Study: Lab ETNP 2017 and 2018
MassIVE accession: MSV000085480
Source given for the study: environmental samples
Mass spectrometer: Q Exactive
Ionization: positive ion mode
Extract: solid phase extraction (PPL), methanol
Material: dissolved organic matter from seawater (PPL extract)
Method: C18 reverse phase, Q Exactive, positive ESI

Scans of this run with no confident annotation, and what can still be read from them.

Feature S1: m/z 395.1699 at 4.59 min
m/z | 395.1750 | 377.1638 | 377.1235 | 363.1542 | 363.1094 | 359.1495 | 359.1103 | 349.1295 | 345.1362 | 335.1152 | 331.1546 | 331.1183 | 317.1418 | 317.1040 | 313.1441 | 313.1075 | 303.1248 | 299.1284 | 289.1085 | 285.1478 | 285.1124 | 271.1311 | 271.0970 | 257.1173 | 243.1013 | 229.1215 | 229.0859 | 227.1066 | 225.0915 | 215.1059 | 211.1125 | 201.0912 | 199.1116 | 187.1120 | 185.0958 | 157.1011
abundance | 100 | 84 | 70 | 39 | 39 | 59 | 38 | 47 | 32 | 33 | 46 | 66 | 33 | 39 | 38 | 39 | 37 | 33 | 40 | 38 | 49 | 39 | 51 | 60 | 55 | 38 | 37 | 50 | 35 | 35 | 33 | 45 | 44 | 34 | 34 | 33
assignment | - | - | - | - | - | C20H23O6+ (2 H2O lost) | - | - | - | - | C19H23O5+ (CH2O2 + H2O lost) | C18H19O6+ (C2H8O2 lost) | - | - | C19H21O4+ (CH6O4 lost) | C18H17O5+ (C2H10O3 lost) | - | C18H19O4+ (C2H8O4 lost) | - | C18H21O3+ | C17H17O4+ | - | - | C16H17O3+ | C15H15O3+ | C15H17O2+ | C14H13O3+ | C15H15O2+ | - | C14H15O2+ | C15H15O+ | C13H13O2+ | C14H15O+ | C13H15O+ | C13H13O+ | C12H13+
ID: C20H27O8+; most likely C20H26O8 as [M+H]+. No structure assigned. (p = 0.93)

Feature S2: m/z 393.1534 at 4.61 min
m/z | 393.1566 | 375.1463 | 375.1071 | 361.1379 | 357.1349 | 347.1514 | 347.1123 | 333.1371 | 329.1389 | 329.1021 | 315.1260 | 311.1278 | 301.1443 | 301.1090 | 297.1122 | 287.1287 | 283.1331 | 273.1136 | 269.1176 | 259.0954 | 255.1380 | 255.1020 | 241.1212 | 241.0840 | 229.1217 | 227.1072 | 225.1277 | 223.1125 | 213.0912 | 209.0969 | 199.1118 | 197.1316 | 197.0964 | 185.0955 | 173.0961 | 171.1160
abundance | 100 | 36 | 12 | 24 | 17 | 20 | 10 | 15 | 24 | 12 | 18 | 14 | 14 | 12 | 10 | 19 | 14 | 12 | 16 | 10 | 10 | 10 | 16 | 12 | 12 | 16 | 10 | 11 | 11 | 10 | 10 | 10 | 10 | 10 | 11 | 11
assignment | precursor | - | - | - | - | - | C18H19O7+ (C2H6O lost) | - | C19H21O5+ (CH2O2 + H2O lost) | C18H17O6+ (C2H8O2 lost) | - | C19H19O4+ (CH6O4 lost) | C18H21O4+ (C2H4O4 lost) | - | C18H17O4+ (C2H8O4 lost) | C17H19O4+ | C18H19O3+ | - | C17H17O3+ | - | C17H19O2+ | C16H15O3+ | - | - | C15H17O2+ | C15H15O2+ | C16H17O+ | C16H15O+ | C14H13O2+ | C15H13O+ | C14H15O+ | C15H17+ | C14H13O+ | C13H13O+ | C12H13O+ | C13H15+
ID: C20H25O8+; most likely C20H24O8 as [M+H]+. No structure assigned. (p = 0.90)

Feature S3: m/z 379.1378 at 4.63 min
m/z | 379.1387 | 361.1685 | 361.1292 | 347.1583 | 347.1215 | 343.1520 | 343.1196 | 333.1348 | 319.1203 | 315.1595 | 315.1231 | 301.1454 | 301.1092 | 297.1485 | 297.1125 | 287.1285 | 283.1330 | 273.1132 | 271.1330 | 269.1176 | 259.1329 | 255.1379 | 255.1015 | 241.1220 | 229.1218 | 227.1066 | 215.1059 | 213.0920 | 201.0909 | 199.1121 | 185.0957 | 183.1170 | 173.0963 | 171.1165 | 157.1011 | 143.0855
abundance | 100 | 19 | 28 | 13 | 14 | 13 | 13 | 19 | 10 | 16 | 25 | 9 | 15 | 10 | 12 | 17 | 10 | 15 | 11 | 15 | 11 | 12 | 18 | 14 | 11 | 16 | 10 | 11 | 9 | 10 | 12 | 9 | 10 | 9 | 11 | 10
assignment | precursor | - | C19H21O7+ (H2O lost) | - | - | - | - | - | - | - | C18H19O5+ (CH2O2 + H2O lost) | - | - | - | C18H17O4+ (CH6O4 lost) | C17H19O4+ (C2H4O4 lost) | C18H19O3+ (CH4O5 lost) | - | C17H19O3+ | C17H17O3+ | C16H19O3+ | C17H19O2+ | C16H15O3+ | C16H17O2+ | C15H17O2+ | C15H15O2+ | C14H15O2+ | - | C13H13O2+ | C14H15O+ | C13H13O+ | C14H15+ | C12H13O+ | C13H15+ | C12H13+ | C11H11+
ID: Ion formula probably C19H23O8+. (p = 0.58)

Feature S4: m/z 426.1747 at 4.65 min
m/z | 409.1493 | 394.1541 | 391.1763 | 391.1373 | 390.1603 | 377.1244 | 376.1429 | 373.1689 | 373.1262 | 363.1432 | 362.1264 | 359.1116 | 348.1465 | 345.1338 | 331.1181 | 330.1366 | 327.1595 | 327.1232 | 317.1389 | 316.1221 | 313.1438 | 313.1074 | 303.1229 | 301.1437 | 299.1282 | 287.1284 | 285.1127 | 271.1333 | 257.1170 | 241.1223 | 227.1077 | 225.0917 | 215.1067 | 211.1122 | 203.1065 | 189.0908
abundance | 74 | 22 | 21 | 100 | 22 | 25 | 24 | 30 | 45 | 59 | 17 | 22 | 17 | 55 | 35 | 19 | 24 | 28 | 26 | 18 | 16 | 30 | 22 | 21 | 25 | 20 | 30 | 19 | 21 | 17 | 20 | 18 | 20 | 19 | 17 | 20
assignment | C20H25O9+ (NH3 lost) | - | - | - | - | C19H21O8+ (CH7NO lost) | - | - | - | C19H23O7+ (CH5NO2 lost) | - | C19H19O7+ (CH9NO2 lost) | - | C19H21O6+ (CH7NO3 lost) | C18H19O6+ (C2H9NO3 lost) | - | - | C19H19O5+ (CH9NO4 lost) | C18H21O5+ | - | C19H21O4+ | C18H17O5+ | C17H19O5+ | C18H21O4+ | C18H19O4+ | C17H19O4+ | C17H17O4+ | C17H19O3+ | C16H17O3+ | C16H17O2+ | - | C15H13O2+ | C14H15O2+ | C15H15O+ | C13H15O2+ | C12H13O2+
ID: C20H28NO9+; most likely C20H24O9 as [M+NH4]+. No structure assigned. (p = 0.95)

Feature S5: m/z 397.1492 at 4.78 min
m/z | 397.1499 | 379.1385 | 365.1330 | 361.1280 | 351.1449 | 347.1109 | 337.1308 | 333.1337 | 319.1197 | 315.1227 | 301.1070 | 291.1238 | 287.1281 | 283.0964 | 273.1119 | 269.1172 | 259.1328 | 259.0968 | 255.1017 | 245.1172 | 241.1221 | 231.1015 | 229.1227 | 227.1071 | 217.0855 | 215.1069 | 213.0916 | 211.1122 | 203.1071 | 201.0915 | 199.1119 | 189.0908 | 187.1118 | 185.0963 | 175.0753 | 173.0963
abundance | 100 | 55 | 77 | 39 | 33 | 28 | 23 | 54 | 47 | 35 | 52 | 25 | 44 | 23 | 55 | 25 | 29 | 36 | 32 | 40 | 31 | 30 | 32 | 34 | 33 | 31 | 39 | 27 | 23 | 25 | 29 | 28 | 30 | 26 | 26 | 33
assignment | precursor | C19H23O8+ (H2O lost) | - | C19H21O7+ (2 H2O lost) | C18H23O7+ (CH2O2 lost) | - | - | C18H21O6+ (CH2O2 + H2O lost) | - | C18H19O5+ (CH6O4 lost) | C17H17O5+ (C2H8O4 lost) | - | C17H19O4+ | C17H15O4+ | C16H17O4+ | C17H17O3+ | C16H19O3+ | C15H15O4+ | C16H15O3+ | C15H17O3+ | C16H17O2+ | C14H15O3+ | C15H17O2+ | C15H15O2+ | C13H13O3+ | C14H15O2+ | C14H13O2+ | C15H15O+ | C13H15O2+ | C13H13O2+ | C14H15O+ | C12H13O2+ | C13H15O+ | C13H13O+ | C11H11O2+ | C12H13O+
ID: C19H25O9+; most likely C19H24O9 as [M+H]+. No structure assigned. (p = 0.93)

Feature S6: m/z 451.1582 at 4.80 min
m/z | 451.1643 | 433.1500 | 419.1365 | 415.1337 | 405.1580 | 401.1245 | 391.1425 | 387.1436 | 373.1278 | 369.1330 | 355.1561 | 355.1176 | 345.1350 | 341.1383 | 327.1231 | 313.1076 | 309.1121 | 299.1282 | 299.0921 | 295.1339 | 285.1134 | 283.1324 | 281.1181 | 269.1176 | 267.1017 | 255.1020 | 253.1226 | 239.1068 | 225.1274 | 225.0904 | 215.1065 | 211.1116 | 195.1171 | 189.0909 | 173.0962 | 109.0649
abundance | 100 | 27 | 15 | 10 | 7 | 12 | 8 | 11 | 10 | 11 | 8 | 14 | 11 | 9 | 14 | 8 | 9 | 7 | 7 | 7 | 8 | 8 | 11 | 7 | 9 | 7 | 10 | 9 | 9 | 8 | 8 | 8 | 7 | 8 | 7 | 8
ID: Likely metal adduct ion. (p = 0.66)

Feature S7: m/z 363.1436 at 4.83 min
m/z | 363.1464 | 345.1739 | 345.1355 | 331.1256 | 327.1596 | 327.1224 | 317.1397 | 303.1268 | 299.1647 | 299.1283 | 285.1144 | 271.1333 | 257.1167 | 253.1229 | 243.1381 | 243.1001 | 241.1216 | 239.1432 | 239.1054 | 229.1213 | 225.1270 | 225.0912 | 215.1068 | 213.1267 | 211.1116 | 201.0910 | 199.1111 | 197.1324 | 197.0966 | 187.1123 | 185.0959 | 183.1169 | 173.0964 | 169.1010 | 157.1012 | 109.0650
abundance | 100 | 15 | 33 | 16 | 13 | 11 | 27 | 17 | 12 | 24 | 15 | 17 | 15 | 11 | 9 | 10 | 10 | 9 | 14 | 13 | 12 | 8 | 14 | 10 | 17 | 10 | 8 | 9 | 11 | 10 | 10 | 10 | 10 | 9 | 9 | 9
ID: Mass differences fit 2 H2O to 327.1224, CH2O2 + H2O to 299.1283, C6H10O5 to 201.0910, C6H8O6 to 187.1123. Fragments with one fitting formula: 169.1010 C13H13+, 157.1012 C12H13+, 109.0650 C7H9O+. No formula scored well. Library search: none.

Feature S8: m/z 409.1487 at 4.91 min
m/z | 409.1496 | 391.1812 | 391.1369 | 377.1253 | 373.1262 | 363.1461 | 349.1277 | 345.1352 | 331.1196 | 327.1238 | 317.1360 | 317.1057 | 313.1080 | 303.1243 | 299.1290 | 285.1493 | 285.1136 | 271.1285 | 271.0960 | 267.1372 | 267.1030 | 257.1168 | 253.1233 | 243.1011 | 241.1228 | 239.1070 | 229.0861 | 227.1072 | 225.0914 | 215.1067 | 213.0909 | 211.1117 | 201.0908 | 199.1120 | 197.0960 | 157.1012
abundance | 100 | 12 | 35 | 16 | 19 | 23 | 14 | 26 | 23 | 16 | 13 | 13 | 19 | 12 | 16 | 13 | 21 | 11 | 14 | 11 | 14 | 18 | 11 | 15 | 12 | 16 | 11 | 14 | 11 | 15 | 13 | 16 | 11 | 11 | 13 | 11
assignment | precursor | - | - | - | - | - | C18H21O7+ (C2H4O2 lost) | - | - | C19H19O5+ (CH6O4 lost) | - | - | C18H17O5+ (C2H8O4 lost) | - | - | C18H21O3+ | - | - | C16H15O4+ | C18H19O2+ | - | C16H17O3+ | C17H17O2+ | C15H15O3+ | C16H17O2+ | C16H15O2+ | C14H13O3+ | C15H15O2+ | C15H13O2+ | C14H15O2+ | C14H13O2+ | C15H15O+ | C13H13O2+ | C14H15O+ | C14H13O+ | C12H13+
ID: C20H25O9+; most likely C20H24O9 as [M+H]+. No structure assigned. (p = 0.91)

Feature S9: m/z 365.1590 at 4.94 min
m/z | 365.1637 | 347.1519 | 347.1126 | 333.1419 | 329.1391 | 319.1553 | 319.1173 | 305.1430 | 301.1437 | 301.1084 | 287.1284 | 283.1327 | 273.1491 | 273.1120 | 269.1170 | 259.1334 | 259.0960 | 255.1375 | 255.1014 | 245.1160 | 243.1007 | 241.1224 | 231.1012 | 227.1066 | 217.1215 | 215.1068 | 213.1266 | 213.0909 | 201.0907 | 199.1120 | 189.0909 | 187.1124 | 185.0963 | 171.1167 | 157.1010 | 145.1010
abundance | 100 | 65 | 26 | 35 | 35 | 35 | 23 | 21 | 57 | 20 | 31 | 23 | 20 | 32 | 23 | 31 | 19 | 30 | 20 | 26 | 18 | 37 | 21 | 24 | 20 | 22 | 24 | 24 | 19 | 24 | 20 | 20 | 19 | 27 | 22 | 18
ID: Mass differences fit 2 H2O to 329.1391, C2H6O to 319.1173, CH2O2 + H2O to 301.1437, C6H12O6 to 185.0963. Fragments with one fitting formula: 171.1167 C13H15+, 157.1010 C12H13+, 145.1010 C11H13+. No formula scored well. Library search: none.

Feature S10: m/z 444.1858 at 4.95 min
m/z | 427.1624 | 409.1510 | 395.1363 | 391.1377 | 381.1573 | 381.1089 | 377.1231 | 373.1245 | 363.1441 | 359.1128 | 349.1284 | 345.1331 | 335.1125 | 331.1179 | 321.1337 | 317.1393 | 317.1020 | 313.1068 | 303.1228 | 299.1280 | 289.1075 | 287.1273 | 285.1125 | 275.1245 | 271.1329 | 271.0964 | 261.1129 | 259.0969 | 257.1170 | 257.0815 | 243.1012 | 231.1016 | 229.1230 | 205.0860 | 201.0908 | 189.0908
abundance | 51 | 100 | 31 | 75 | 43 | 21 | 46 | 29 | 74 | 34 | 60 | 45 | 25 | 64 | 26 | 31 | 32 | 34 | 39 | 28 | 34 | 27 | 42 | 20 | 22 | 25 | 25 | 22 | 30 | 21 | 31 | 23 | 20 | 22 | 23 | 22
assignment | - | - | - | C20H23O8+ (2 H2O + NH3 lost) | - | - | C19H21O8+ (CH9NO2 lost) | - | C19H23O7+ (CH7NO3 lost) | C19H19O7+ (CH11NO3 lost) | C18H21O7+ (C2H9NO3 lost) | C19H21O6+ (CH9NO4 lost) | C17H19O7+ | C18H19O6+ | C17H21O6+ | C18H21O5+ | C17H17O6+ | C18H17O5+ | C17H19O5+ | C18H19O4+ | - | C17H19O4+ | C17H17O4+ | - | C17H19O3+ | - | C15H17O4+ | - | - | - | C15H15O3+ | C14H15O3+ | C15H17O2+ | C12H13O3+ | C13H13O2+ | C12H13O2+
ID: C20H30NO10+; most likely C20H26O10 as [M+NH4]+. No structure assigned. (p = 0.97)

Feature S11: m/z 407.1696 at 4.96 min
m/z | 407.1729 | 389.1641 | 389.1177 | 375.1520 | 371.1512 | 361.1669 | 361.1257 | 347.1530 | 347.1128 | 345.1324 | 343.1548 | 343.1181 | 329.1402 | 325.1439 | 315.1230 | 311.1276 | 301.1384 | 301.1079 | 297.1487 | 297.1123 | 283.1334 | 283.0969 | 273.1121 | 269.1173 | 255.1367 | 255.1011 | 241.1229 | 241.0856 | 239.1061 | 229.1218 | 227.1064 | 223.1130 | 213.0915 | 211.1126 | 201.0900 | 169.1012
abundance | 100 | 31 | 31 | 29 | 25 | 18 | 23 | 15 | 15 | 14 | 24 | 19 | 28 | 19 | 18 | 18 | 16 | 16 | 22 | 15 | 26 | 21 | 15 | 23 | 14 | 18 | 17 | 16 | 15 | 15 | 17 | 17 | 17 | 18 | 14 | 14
assignment | precursor | - | - | - | - | - | - | - | C18H19O7+ (C3H8O lost) | C19H21O6+ (C2H6O2 lost) | C20H23O5+ (CH2O2 + H2O lost) | C19H19O6+ (C2H8O2 lost) | - | C20H21O4+ (CH6O4 lost) | C18H19O5+ (C3H8O3 lost) | C19H19O4+ (C2H8O4 lost) | - | C17H17O5+ | C19H21O3+ | C18H17O4+ | C18H19O3+ | - | C16H17O4+ | C17H17O3+ | - | C16H15O3+ | C16H17O2+ | C15H13O3+ | C16H15O2+ | C15H17O2+ | C15H15O2+ | - | C14H13O2+ | C15H15O+ | - | C13H13+
ID: C21H27O8+; most likely C21H26O8 as [M+H]+. No structure assigned. (p = 0.77).
Ranked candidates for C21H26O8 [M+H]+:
- Ailantinol A, COC(=O)C(C)C1CC(=O)OC2CC3C(C)=CC(=O)C(O)C3(C)C3C(=O)OCC213, p=29%
- none of these, p=71%

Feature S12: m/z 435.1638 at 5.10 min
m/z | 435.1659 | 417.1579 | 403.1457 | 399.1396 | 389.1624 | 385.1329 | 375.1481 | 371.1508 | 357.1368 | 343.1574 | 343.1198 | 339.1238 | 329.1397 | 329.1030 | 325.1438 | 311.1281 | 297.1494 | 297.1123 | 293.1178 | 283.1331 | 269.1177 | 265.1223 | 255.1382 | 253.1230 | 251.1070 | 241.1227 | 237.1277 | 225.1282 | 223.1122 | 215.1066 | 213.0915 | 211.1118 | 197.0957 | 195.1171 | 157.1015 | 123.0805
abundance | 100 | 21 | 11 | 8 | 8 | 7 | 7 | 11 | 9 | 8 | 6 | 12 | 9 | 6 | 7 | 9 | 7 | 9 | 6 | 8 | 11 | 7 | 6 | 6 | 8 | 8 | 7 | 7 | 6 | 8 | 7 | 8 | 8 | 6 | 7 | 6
assignment | precursor | - | - | - | - | - | - | - | - | - | - | C20H19O5+ (C2H8O4 lost) | - | C18H17O6+ | C20H21O4+ | C19H19O4+ | C19H21O3+ | C18H17O4+ | C19H17O3+ | C18H19O3+ | C17H17O3+ | C18H17O2+ | C17H19O2+ | C17H17O2+ | C17H15O2+ | C16H17O2+ | C17H17O+ | C16H17O+ | C16H15O+ | C14H15O2+ | C14H13O2+ | C15H15O+ | C14H13O+ | C15H15+ | C12H13+ | C8H11O+
ID: Ion formula probably C22H27O9+. (p = 0.52)

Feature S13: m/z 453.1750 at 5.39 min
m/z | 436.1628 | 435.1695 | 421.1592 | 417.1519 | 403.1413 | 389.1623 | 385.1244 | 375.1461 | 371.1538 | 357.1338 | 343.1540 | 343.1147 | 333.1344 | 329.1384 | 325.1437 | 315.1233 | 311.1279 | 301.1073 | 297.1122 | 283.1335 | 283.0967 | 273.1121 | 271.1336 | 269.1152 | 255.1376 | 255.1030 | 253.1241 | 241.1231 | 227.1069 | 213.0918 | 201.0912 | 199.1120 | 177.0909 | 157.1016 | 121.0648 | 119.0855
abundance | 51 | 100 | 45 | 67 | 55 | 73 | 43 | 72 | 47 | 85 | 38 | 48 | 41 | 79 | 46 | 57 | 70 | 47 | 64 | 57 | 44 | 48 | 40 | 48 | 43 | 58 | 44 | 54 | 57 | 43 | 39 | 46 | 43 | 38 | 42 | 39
assignment | - | - | - | - | - | - | - | - | - | C20H21O6+ (C2H8O4 lost) | C20H23O5+ | - | C18H21O6+ | C19H21O5+ | C20H21O4+ | C18H19O5+ | C19H19O4+ | C17H17O5+ | - | C18H19O3+ | - | C16H17O4+ | C17H19O3+ | - | C17H19O2+ | - | - | C16H17O2+ | C15H15O2+ | C14H13O2+ | C13H13O2+ | C14H15O+ | C11H13O2+ | C12H13+ | C8H9O+ | C9H11+
ID: C22H29O10+; most likely C22H28O10 as [M+H]+. No structure assigned. A better scan would help confirm this. (p = 0.81)

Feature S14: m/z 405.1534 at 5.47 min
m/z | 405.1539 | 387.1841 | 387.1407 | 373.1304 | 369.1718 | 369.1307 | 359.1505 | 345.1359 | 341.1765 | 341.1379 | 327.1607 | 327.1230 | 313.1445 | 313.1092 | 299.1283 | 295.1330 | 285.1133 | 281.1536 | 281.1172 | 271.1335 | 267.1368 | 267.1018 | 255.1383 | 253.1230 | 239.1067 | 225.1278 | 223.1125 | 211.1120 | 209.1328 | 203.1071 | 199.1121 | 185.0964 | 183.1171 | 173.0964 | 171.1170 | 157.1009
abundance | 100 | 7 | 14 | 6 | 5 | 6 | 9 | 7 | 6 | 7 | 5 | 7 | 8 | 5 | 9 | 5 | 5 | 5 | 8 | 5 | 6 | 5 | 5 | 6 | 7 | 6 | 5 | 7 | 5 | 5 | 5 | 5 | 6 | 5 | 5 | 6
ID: Probably not a sample metabolite as such: calcium adduct ion, CaC15H29N2O8+. (p = 0.69)

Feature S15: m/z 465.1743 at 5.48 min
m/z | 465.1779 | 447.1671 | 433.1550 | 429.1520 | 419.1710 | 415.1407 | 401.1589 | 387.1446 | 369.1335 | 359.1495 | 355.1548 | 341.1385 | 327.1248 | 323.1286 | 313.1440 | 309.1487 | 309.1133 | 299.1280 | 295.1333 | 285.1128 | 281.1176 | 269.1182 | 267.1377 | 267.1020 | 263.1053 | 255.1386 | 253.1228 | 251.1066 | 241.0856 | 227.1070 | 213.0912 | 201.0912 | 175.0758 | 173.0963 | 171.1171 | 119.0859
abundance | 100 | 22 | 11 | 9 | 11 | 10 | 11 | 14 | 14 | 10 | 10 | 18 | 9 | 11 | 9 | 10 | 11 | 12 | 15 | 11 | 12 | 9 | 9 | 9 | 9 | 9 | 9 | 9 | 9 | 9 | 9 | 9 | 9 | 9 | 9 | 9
assignment | precursor | - | - | - | C22H27O8+ (CH2O2 lost) | - | C22H25O7+ (CH2O2 + H2O lost) | C21H23O7+ (C2H6O3 lost) | C21H21O6+ (C2H8O4 lost) | C20H23O6+ | C21H23O5+ | C20H21O5+ | - | C20H19O4+ | C19H21O4+ | C20H21O3+ | - | C18H19O4+ | C19H19O3+ | C17H17O4+ | C18H17O3+ | - | C18H19O2+ | C17H15O3+ | - | C17H19O2+ | C17H17O2+ | C17H15O2+ | C15H13O3+ | C15H15O2+ | C14H13O2+ | C13H13O2+ | C11H11O2+ | C12H13O+ | C13H15+ | C9H11+
ID: Ion formula probably C23H29O10+. (p = 0.81)

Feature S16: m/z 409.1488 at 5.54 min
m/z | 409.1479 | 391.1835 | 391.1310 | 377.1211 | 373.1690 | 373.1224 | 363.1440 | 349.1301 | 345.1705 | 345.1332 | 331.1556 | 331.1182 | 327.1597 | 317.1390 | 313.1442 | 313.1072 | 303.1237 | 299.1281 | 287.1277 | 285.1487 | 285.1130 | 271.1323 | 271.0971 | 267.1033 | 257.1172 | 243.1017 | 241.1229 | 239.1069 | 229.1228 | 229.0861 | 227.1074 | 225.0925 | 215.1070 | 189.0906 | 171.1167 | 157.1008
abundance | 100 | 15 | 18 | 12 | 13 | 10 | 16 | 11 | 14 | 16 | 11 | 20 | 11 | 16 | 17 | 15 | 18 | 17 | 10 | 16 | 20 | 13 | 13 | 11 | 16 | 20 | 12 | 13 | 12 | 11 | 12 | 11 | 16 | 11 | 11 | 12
assignment | precursor | - | - | - | - | - | C19H23O7+ (CH2O2 lost) | - | - | C19H21O6+ (CH2O2 + H2O lost) | - | C18H19O6+ (C2H6O3 lost) | - | C18H21O5+ (C2H4O4 lost) | C19H21O4+ (CH4O5 lost) | C18H17O5+ (C2H8O4 lost) | C17H19O5+ | C18H19O4+ | C17H19O4+ | C18H21O3+ | C17H17O4+ | C17H19O3+ | C16H15O4+ | - | C16H17O3+ | C15H15O3+ | C16H17O2+ | C16H15O2+ | C15H17O2+ | C14H13O3+ | C15H15O2+ | - | C14H15O2+ | C12H13O2+ | C13H15+ | C12H13+
ID: C20H25O9+; most likely C20H24O9 as [M+H]+. No structure assigned. (p = 0.88)
